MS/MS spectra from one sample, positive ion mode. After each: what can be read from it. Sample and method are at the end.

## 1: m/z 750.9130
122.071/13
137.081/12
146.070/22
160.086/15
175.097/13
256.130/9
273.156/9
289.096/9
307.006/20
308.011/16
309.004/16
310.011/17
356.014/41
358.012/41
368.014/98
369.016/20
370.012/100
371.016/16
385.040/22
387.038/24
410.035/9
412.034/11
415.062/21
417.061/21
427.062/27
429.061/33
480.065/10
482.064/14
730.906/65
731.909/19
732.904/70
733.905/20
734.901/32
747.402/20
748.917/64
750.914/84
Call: Precursor loses H2O to 732.904, HF to 730.906. Retention 374 s.

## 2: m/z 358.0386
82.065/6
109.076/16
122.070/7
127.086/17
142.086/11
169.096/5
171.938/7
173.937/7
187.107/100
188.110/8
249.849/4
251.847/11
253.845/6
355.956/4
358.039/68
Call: Small ions: 109.076 C6H9N2+, 82.065 C5H8N+. Retention 340 s.

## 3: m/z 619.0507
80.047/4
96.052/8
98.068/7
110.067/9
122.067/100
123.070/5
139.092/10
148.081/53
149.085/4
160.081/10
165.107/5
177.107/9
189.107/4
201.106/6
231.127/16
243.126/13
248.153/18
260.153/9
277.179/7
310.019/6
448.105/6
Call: Ion C22H25Br2N10O2+, likely [M+H]+ of C22H24Br2N10O2; structure open. Estimated probability 0.79. Retention 346 s.
Chance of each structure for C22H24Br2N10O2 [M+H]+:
Sceptrin, N=c1[nH]cc(C2C(CNC(=O)c3cc(Br)c[nH]3)C(CNC(=O)c3cc(Br)c[nH]3)C2c2c[nH]c(=N)[nH]2)[nH]1 0.41
Ageliferin, Nc1nc(C2c3[nH]c(N)nc3CC(CNC(=O)c3cc(Br)c[nH]3)C2CNC(=O)c2cc(Br)c[nH]2)c[nH]1 0.14
Nc1ncc(C(CCNC(=O)c2cc(Br)c[nH]2)c2[nH]c(N)nc2C=CCNC(=O)c2cc(Br)c[nH]2)[nH]1 0.04
none of these 0.41
Peak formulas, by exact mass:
231.127: C14H17NO2+•
243.126: C15H17NO2+•
248.153: C14H20N2O2+•
310.019: C12H13BrN3O2+
448.105: C18H23BrN7O2+

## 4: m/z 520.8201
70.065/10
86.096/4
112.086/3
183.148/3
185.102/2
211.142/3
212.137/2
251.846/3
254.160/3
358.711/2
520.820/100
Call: Small ions: 86.096 C5H12N+, 70.065 C4H8N+. Often a marker: 86.096 (leucine or isoleucine immonium), 70.065 (proline immonium); isomers are possible. Retention 354 s.

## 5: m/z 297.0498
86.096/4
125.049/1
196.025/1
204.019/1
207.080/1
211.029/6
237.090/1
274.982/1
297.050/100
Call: Small ions: 86.096 C5H12N+. Often a marker: 86.096 (leucine or isoleucine immonium); isomers are possible. Formula candidates: C10H12F3N2O3S+, score 0.11. Retention 370 s.

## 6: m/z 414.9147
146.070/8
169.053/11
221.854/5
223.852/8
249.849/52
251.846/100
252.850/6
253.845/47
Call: Likely inorganic or metal-containing ion. Estimated probability 0.80. Retention 355 s.

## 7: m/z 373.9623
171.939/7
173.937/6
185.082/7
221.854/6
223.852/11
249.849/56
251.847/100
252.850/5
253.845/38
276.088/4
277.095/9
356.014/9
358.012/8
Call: Likely inorganic or metal-containing ion. Estimated probability 0.80. Retention 369 s.

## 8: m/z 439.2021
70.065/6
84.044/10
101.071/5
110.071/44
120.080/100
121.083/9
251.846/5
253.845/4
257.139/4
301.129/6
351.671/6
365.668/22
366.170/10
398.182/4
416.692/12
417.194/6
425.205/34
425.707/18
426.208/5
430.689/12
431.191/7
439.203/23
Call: Small ions: 120.080 C8H10N+, 101.071 C4H9N2O+, 84.044 C4H6NO+, 70.065 C4H8N+. Often a marker: 120.080 (phenylalanine immonium); isomers are possible. Retention 365 s.

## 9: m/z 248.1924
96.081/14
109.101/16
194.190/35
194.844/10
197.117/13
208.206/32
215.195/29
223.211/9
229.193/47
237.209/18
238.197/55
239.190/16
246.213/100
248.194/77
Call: No annotation. Retention 381 s.

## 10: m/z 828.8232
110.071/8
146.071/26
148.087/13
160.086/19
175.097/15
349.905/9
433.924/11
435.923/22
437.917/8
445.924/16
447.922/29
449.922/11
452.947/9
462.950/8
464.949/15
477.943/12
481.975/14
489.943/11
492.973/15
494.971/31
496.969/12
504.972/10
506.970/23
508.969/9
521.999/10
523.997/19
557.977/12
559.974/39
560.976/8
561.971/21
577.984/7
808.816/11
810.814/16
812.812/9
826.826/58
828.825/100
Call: Precursor loses H2O to 810.814, HF to 808.816. Retention 360 s.

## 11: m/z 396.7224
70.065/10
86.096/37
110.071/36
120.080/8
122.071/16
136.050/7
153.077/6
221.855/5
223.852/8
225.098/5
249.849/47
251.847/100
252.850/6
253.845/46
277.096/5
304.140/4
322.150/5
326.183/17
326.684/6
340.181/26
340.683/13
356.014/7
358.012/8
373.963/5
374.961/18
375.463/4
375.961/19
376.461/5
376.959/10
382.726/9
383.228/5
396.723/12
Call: Small ions: 86.096 C5H12N+, 70.065 C4H8N+. Often a marker: 86.096 (leucine or isoleucine immonium); isomers are possible. Retention 376 s.

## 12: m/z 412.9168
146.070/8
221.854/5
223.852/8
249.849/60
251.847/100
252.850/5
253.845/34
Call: Likely inorganic or metal-containing ion. Estimated probability 0.80. Retention 363 s.

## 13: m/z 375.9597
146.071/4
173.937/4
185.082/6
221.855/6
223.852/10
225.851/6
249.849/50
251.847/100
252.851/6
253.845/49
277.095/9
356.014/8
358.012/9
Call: Likely inorganic or metal-containing ion. Estimated probability 0.80. Retention 372 s.

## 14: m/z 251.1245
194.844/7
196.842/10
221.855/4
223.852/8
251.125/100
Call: Tentative composition C12H20NaO4+. Retention 381 s.

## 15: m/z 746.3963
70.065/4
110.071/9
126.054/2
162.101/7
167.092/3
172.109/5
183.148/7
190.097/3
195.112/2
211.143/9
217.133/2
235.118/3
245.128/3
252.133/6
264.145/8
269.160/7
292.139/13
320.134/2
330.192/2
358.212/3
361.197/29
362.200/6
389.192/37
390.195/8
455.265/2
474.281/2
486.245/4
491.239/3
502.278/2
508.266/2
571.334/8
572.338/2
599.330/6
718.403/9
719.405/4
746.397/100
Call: [M+H]+ of C38H51N9O7; a weak lead is CC(C)CC1NC(=O)C2CCCN2C(=O)C(Cc2cnc[nH]2)NC(=O)CNC(=O)C2CCCN2C(=O)C2CCCN2C(=O)C(Cc2ccccc2)NC1=O or something close to it. Class: Carboxylic acids and derivatives. Estimated probability 0.51. Retention 355 s.
Chance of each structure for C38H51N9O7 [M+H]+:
CC(C)CC1NC(=O)C2CCCN2C(=O)C(Cc2cnc[nH]2)NC(=O)CNC(=O)C2CCCN2C(=O)C2CCCN2C(=O)C(Cc2ccccc2)NC1=O 0.30
CCC(C)C1NC(=O)C2CCCN2C(=O)C(Cc2c[nH]cn2)NC(=O)CNC(=O)C2CCCN2C(=O)C2CCCN2C(=O)C(Cc2ccccc2)NC1=O (in silico) 0.05
none of these 0.65
Peak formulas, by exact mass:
70.065: C4H8N+
110.071: C5H8N3+
126.054: C6H8NO2+
162.101: C9H12N3+
183.148: C10H19N2O+
190.097: C10H12N3O+
195.112: C10H15N2O2+
211.143: C11H19N2O2+
217.133: C13H17N2O+
245.128: C14H17N2O2+
252.133: C12H18N3O3+
718.403: C37H52N9O6+ loss of CO
746.397: precursor

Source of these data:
Organism: Stylissa (sponge)
Sample metadata: extract: dichloromethane-methanol (1:1); material: frozen sponge tissue; setting: Guam; method: C18 reversed phase, positive ESI, Bruker ImpactII Qq-TOF
Title: Mass spec data for marine sponges of disparate phylogeny
MassIVE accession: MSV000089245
